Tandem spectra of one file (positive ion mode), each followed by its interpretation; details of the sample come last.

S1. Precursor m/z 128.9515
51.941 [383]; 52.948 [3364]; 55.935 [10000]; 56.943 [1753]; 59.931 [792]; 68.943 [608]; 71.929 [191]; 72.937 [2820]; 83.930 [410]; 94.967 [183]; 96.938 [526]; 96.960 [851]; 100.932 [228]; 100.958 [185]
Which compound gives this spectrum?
Likely inorganic or metal-containing ion. (p = 0.80).

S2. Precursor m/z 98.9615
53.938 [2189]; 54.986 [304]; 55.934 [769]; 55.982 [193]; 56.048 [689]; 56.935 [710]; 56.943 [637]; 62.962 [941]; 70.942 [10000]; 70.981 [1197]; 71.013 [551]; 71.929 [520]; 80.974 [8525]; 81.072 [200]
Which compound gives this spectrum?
Likely inorganic or metal-containing ion. (p = 0.80).

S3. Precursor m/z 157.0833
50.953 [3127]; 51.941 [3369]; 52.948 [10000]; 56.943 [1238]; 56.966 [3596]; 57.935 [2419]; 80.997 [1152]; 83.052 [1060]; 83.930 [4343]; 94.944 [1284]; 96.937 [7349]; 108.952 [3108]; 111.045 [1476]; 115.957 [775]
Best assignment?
Likely inorganic or metal-containing ion. (p = 0.80).

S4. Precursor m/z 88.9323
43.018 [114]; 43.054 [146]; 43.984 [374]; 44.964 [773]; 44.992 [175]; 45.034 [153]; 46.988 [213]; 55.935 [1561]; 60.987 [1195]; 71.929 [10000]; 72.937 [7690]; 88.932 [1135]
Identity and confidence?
Likely inorganic or metal-containing ion. (p = 0.80).

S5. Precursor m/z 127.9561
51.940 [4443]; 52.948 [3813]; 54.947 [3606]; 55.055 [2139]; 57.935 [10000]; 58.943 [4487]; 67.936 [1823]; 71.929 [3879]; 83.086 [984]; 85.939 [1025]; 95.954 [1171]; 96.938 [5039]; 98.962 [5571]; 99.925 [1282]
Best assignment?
Likely inorganic or metal-containing ion. (p = 0.80).

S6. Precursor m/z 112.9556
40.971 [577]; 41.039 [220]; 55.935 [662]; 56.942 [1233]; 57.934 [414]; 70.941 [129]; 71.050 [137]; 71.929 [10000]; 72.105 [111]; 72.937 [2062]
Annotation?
Likely inorganic or metal-containing ion. (p = 0.80).

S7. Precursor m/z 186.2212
41.039 [723] <C3H5+>; 44.051 [477]; 51.941 [262]; 55.933 [162]; 57.070 [2947] <C4H9+>; 74.097 [1797] <C4H12N+>; 85.945 [170]; 86.097 [345]; 96.921 [202]; 100.947 [154]; 124.964 [346]; 128.140 [248]; 130.158 [4758] <C8H20N+ (C4H8 lost)>; 186.220 [10000] <precursor>
Annotation?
Best ion formula, uncertain: C12H28N+. This spectrum alone may not be enough to confirm it. (p = 0.84).

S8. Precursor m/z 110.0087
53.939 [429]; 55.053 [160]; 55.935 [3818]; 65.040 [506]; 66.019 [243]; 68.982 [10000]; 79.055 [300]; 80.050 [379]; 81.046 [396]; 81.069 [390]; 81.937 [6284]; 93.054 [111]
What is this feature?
Likely inorganic or metal-containing ion. (p = 0.80).

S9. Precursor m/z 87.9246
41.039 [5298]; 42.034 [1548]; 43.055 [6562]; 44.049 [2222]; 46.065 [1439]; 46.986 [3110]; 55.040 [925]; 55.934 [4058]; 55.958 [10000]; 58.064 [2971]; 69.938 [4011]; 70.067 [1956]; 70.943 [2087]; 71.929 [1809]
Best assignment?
No confident match or formula.

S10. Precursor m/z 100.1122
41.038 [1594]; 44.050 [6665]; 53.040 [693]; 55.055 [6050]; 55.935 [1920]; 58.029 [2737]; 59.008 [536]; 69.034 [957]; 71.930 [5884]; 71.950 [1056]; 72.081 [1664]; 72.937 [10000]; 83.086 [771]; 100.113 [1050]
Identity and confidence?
Likely formula C6H13N ([M+H]+, ion C6H14N+).

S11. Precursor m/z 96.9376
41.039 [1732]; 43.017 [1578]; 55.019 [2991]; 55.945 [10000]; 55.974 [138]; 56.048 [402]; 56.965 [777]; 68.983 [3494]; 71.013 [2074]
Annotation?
Likely inorganic or metal-containing ion. (p = 0.80).

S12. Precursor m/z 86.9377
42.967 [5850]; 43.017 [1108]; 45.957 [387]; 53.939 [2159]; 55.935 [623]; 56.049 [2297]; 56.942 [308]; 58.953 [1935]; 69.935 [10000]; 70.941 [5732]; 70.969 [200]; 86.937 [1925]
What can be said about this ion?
Not annotated.

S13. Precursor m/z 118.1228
42.034 [315]; 44.050 [4041] <C2H6N+ (C4H10O lost)>; 45.034 [2102] <C2H5O+ (C4H11N lost)>; 58.065 [6064] <C3H8N+ (C3H8O lost)>; 59.073 [10000]; 67.934 [209]; 71.929 [409]; 72.081 [3960] <C4H10N+ (C2H6O lost)>; 72.936 [800]; 73.938 [311]; 74.097 [1171] <C4H12N+ (C2H4O lost)>; 88.933 [184]; 100.112 [2052] <C6H14N+ (H2O lost)>; 118.122 [1462] <precursor>
Which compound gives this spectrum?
[M+H]+ of C6H15NO, probably N,N-Diethylethanolamine, CCN(CC)CCO. Class: Organonitrogen compounds. (p = 0.80).
Candidates for C6H15NO [M+H]+, with the chance of each: N,N-Diethylethanolamine, CCN(CC)CCO (0.80); other (0.20)

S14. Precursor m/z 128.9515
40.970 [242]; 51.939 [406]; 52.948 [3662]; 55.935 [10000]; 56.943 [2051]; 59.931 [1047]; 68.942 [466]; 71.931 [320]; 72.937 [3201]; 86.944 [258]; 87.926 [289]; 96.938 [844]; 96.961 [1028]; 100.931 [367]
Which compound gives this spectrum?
Likely inorganic or metal-containing ion. (p = 0.80).

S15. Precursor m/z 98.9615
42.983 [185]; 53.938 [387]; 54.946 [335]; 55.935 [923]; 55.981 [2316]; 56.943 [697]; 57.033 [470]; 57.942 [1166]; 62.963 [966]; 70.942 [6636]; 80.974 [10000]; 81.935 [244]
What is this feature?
Likely inorganic or metal-containing ion. (p = 0.80).

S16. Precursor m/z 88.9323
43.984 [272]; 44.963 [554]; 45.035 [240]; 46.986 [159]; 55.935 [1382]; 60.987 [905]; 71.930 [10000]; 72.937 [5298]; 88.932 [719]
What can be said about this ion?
Likely inorganic or metal-containing ion. (p = 0.80).

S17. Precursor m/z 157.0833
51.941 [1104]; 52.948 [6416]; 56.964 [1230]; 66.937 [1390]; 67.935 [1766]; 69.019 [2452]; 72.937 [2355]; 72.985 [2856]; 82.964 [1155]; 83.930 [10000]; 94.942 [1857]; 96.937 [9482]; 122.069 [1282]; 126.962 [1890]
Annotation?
Likely inorganic or metal-containing ion. (p = 0.80).

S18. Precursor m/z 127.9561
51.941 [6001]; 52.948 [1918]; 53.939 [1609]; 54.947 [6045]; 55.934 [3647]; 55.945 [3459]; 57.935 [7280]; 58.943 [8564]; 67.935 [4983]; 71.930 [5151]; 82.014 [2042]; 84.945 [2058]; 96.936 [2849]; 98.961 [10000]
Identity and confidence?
Likely inorganic or metal-containing ion. (p = 0.80).

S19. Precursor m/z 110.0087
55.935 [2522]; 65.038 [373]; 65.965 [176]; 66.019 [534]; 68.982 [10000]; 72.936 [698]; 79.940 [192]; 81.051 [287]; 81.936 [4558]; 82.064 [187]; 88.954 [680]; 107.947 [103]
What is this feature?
Likely inorganic or metal-containing ion. (p = 0.80).

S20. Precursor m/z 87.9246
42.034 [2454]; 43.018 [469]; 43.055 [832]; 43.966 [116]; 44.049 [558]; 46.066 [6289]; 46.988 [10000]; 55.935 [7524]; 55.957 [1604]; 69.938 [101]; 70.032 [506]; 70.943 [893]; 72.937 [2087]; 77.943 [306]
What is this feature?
Likely inorganic or metal-containing ion. (p = 0.80).

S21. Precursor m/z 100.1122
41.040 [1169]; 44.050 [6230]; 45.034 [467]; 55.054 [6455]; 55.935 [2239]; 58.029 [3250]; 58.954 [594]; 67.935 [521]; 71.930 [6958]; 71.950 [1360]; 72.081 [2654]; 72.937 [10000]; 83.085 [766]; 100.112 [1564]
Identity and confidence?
Likely formula C6H13N ([M+H]+, ion C6H14N+). Some main peaks are unassigned, so the spectrum may be mixed.

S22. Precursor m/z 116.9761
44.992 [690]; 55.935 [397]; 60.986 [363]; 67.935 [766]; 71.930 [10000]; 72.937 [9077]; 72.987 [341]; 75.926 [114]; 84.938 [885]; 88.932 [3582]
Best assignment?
Likely inorganic or metal-containing ion. (p = 0.80).

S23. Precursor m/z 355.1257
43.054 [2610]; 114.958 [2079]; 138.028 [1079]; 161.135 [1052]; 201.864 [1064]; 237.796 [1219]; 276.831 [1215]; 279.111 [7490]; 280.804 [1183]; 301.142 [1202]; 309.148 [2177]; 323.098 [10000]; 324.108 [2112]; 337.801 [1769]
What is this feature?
Precursor loses CH4O to 323.098. Low-mass fragments fit 43.054 C3H7+.

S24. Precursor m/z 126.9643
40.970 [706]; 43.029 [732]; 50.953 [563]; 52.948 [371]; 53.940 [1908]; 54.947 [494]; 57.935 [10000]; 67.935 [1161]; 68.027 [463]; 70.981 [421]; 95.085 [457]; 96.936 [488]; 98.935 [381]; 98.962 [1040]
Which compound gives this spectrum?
Likely inorganic or metal-containing ion. (p = 0.80).

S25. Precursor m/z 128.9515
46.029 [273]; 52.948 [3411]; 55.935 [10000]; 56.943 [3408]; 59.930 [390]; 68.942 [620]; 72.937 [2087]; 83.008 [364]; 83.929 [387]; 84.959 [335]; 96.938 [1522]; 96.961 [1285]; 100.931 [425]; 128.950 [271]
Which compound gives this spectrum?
Likely inorganic or metal-containing ion. (p = 0.80).

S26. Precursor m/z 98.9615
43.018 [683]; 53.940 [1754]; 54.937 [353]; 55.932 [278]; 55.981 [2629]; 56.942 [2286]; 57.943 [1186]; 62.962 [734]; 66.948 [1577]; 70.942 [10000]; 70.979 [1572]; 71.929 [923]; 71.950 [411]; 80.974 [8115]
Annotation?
Likely inorganic or metal-containing ion. (p = 0.80).

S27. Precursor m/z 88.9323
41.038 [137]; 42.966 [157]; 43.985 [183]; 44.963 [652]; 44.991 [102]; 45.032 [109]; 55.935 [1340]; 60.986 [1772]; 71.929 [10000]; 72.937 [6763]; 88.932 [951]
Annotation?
Likely inorganic or metal-containing ion. (p = 0.80).

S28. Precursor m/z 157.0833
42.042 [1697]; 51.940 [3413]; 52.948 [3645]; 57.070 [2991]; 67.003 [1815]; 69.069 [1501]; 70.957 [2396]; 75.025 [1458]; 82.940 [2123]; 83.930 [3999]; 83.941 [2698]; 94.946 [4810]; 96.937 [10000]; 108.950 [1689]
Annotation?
Low-mass fragments fit 69.069 C5H9+, 57.070 C4H9+.

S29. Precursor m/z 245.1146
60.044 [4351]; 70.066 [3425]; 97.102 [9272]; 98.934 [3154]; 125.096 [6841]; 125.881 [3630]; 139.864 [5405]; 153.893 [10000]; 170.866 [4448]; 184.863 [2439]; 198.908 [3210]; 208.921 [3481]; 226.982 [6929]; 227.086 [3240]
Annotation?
Low-mass fragments fit 125.096 C8H13O+, 70.066 C4H8N+, 60.044 C2H6NO+. Commonly read as 70.066 (proline immonium), though other structures fit.

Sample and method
Species: Homo sapiens
Instrument: 6545 Q-TOF LC/MS
Study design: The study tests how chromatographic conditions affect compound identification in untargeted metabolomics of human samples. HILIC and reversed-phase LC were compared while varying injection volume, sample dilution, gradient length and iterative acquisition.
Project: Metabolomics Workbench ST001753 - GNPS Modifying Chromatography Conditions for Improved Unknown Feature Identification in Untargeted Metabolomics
Tags: GNPS
Accession: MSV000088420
